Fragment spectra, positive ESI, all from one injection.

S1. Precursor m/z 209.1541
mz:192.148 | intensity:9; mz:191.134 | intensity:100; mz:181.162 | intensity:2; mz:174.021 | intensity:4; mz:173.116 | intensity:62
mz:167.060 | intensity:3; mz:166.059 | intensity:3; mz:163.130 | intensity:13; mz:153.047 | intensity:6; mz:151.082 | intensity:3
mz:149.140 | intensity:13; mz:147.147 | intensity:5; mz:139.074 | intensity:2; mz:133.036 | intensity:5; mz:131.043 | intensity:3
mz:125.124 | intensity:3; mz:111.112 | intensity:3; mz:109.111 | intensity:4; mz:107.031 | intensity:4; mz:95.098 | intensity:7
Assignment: Composition C13H21O2+; not identified further. This scan alone may not settle the call. Much of the strong signal is not assigned to this ion. Retention time: 1602 s.

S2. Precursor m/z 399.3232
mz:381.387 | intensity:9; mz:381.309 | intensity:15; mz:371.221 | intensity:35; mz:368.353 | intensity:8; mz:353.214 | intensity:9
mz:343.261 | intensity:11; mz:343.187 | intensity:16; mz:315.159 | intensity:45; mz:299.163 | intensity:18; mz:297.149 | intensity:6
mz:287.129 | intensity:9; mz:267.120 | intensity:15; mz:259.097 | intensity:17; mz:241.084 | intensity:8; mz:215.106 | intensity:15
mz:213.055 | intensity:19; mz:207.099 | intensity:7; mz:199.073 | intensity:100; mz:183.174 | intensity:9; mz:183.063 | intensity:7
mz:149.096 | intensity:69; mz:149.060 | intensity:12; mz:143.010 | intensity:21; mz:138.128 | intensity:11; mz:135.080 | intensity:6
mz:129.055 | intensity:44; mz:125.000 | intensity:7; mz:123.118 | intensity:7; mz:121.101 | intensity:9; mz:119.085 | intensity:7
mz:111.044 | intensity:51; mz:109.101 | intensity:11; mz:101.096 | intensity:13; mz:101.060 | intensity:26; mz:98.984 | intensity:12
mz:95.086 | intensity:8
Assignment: Mass differences fit C4H8 to 343.261. Small ions: 123.118 C9H15+, 109.101 C8H13+, 95.086 C7H11+. Retention time: 1691 s.

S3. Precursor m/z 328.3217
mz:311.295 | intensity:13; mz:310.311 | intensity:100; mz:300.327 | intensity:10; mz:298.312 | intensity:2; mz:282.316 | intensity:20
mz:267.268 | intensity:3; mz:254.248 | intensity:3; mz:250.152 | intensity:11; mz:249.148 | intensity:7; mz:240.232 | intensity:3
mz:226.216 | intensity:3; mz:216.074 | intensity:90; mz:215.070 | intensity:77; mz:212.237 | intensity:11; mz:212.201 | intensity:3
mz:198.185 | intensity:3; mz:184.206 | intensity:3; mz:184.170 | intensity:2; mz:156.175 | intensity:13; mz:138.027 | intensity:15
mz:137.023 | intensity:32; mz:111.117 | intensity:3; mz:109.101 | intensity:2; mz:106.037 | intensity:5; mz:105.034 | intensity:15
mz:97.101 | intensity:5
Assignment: Ion C20H42NO2+, likely [M+H]+ of C20H41NO2; structure open. Retention time: 1708 s.

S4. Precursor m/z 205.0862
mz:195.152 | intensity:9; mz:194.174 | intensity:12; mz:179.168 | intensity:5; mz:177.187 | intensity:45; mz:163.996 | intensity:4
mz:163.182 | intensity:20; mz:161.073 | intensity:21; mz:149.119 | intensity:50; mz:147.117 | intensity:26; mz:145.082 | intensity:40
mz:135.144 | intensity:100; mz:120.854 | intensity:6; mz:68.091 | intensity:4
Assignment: Composition C12H13O3+; not identified further. This scan alone may not settle the call. Much of the strong signal is not assigned to this ion. Retention time: 1624 s.

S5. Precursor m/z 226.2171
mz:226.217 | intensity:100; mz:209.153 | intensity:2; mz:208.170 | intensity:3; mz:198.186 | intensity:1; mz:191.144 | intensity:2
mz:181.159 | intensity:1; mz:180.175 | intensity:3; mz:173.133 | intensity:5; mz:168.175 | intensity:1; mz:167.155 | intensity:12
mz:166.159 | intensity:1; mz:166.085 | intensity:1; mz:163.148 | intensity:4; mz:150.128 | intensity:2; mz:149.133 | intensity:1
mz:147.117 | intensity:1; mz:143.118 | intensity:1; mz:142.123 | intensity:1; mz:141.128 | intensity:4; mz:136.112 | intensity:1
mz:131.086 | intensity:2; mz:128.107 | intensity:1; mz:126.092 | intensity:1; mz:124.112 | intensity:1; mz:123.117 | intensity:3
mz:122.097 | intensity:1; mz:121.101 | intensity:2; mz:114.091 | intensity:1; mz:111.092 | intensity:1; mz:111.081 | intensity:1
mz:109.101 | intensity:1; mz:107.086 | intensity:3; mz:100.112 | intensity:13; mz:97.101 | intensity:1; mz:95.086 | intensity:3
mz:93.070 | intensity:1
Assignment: Mass differences fit C2H6O to 180.175. Small ions: 123.117 C9H15+, 109.101 C8H13+, 100.112 C6H14N+, 97.101 C7H13+, 95.086 C7H11+. Retention time: 1679 s.

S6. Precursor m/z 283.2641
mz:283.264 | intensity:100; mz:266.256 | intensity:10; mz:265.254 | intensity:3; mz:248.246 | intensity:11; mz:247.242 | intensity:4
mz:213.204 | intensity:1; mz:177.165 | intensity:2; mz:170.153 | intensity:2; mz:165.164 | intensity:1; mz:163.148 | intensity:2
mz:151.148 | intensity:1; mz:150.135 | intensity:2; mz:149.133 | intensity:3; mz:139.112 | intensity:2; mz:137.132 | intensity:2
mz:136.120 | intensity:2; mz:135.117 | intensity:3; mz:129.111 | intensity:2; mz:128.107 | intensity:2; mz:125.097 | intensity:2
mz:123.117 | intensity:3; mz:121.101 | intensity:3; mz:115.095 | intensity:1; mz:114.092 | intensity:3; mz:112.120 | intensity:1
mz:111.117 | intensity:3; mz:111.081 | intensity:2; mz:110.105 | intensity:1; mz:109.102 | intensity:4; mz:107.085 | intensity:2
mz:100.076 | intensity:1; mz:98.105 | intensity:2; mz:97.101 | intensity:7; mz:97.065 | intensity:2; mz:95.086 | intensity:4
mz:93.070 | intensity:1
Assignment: Ion C18H35O2+, likely [M+H]+ of C18H34O2; structure open. Estimated probability 0.74. Retention time: 1602 s.
Fragment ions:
93.070 C7H9+ loss of C11H26O2
95.086 C7H11+ loss of C11H24O2
97.065 C6H9O+ loss of C12H26O
97.101 C7H13+ loss of C11H22O2
107.085 C8H11+ loss of C10H24O2
109.102 C8H13+ loss of C10H22O2
111.081 C7H11O+ loss of C11H24O
111.117 C8H15+ loss of C10H20O2
121.101 C9H13+ loss of C9H22O2
123.117 C9H15+ loss of C9H20O2
125.097 C8H13O+ loss of C10H22O
135.117 C10H15+ loss of C8H20O2
137.132 C10H17+ loss of C8H18O2
139.112 C9H15O+ loss of C9H20O
149.133 C11H17+ loss of C7H18O2
151.148 C11H19+ loss of C7H16O2
165.164 C12H21+ loss of C6H14O2
247.242 C18H31+ loss of 2 H2O
265.254 C18H33O+ loss of H2O
283.264 C18H35O2+ (precursor)

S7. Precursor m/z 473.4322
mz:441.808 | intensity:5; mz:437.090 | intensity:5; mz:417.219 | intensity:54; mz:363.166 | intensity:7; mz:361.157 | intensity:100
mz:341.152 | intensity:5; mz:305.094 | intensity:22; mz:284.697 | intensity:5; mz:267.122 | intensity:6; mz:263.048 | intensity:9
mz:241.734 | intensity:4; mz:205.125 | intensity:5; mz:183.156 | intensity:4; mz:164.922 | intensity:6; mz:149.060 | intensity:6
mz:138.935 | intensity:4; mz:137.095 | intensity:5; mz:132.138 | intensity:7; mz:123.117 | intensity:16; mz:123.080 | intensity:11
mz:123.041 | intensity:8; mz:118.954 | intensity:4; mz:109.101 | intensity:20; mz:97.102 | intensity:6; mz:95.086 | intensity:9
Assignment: Small ions: 132.138 C7H18NO+, 123.117 C9H15+, 97.102 C7H13+. Retention time: 1703 s.

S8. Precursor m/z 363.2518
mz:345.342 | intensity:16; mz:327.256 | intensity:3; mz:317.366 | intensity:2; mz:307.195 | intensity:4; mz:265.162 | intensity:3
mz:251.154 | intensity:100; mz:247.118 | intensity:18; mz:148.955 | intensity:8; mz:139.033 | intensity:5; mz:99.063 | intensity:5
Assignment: Composition C20H36NaO4+; not identified further. This scan alone may not settle the call. Retention time: 1700 s.

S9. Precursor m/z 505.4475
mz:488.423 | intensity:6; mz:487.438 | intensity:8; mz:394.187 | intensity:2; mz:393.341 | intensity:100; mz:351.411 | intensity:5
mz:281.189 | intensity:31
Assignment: Ranked ion formulas (unconfirmed): C30H57N4O2+ (54% of fragment height). Top candidate: [M+H]+ of C30H56N4O2. If C30H57N4O2+: main product ions: 488.423 C30H54N3O2+, 487.438 C30H55N4O+. Retention time: 1718 s.

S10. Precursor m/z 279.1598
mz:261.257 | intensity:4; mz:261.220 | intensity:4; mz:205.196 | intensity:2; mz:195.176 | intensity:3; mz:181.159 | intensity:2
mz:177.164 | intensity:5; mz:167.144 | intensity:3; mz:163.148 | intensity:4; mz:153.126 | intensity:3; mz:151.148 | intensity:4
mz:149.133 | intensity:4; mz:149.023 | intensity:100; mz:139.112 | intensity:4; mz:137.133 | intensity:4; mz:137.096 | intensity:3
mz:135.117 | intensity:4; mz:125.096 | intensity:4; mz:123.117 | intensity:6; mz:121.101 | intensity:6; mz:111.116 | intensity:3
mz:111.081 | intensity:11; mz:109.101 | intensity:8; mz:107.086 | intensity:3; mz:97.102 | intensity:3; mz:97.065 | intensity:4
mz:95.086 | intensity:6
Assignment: Ion C16H23O4+, likely [M+H]+ of C16H22O4; structure open. Class: Benzene and substituted derivatives. Estimated probability 1.00. Retention time: 1612 s.
Chance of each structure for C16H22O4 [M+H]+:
Dibutyl phthalate, CCCCOC(=O)c1ccccc1C(=O)OCCCC (0.20)
Diisobutyl phthalate, CC(C)COC(=O)c1ccccc1C(=O)OCC(C)C (0.10)
Octyl hydrogen phthalate, CCCCCCCCOC(=O)c1ccccc1C(=O)O (0.06)
not listed (0.64)
Fragment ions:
95.086 C7H11+ loss of C9H12O4
109.101 C8H13+ loss of C8H10O4
111.081 C7H11O+ loss of C9H12O3
121.101 C9H13+ loss of C7H10O4
123.117 C9H15+ loss of C7H8O4
135.117 C10H15+ loss of C6H8O4
137.133 C10H17+ loss of C6H6O4
139.112 C9H15O+ loss of C7H8O3
149.023 C8H5O3+ loss of C8H18O
177.164 C13H21+ loss of C3H2O4

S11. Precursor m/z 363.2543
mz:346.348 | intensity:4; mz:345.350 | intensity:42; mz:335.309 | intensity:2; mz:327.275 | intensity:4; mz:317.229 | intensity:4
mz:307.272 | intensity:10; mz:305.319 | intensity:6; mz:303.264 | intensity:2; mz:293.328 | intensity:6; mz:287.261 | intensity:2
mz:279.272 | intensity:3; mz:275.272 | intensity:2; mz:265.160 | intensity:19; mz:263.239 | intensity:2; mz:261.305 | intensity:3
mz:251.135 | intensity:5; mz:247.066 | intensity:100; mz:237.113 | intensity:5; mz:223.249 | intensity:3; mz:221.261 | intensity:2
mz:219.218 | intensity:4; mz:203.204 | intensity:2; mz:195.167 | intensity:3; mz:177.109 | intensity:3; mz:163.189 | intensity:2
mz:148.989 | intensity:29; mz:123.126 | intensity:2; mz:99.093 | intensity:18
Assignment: Composition C22H35O4+; not identified further. This scan alone may not settle the call. Much of the strong signal is not assigned to this ion. Retention time: 1642 s.

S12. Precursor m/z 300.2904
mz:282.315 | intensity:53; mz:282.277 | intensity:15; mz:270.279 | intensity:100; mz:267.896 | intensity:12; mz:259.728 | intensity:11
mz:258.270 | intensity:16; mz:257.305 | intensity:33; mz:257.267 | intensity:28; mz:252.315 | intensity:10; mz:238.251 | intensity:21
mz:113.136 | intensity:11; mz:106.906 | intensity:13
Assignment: Composition C18H38NO2+; not identified further. This scan alone may not settle the call. Retention time: 1688 s.

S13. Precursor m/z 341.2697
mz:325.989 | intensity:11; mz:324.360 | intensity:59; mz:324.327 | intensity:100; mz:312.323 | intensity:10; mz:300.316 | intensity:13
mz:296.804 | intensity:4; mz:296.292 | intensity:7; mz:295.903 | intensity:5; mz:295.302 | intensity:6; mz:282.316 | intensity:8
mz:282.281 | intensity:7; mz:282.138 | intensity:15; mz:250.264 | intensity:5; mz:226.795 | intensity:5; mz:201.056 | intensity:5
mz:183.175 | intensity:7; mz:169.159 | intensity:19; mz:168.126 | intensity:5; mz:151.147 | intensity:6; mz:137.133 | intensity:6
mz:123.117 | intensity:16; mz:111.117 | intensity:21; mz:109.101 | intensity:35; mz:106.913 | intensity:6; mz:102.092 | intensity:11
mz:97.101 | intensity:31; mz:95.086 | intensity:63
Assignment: Small ions: 137.133 C10H17+, 111.117 C8H15+, 109.101 C8H13+, 97.101 C7H13+, 95.086 C7H11+. Retention time: 1690 s.

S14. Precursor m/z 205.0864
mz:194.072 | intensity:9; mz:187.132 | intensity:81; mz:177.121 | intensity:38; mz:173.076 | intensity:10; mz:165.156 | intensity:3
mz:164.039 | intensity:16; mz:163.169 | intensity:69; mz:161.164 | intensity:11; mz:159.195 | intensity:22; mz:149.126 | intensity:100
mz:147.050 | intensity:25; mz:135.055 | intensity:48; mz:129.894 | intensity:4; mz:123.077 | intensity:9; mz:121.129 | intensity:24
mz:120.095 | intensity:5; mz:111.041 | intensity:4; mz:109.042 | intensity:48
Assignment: Composition C12H13O3+; not identified further. This scan alone may not settle the call. Much of the strong signal is not assigned to this ion. Retention time: 1686 s.

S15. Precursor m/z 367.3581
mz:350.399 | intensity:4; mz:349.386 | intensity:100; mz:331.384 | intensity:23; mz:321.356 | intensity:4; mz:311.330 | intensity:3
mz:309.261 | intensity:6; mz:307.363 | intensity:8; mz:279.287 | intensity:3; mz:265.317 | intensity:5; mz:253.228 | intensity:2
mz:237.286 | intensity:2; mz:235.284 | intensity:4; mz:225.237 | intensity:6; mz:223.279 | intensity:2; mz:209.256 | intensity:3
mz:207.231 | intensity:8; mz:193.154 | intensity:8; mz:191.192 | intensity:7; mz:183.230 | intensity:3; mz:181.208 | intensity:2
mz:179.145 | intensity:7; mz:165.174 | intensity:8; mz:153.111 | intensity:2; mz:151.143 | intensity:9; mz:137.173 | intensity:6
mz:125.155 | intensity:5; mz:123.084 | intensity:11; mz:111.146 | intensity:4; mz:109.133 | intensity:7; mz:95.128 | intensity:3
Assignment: Composition C24H47O2+; not identified further. This scan alone may not settle the call. Much of the strong signal is not assigned to this ion. Retention time: 1661 s.

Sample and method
Organism: Homo sapiens
Acquired on: LTQ Orbitrap Velos
Method: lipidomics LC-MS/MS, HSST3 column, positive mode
Treatment: icMERS-CoV infection
Time: 12 h
Material: primary lung fibroblasts
Title: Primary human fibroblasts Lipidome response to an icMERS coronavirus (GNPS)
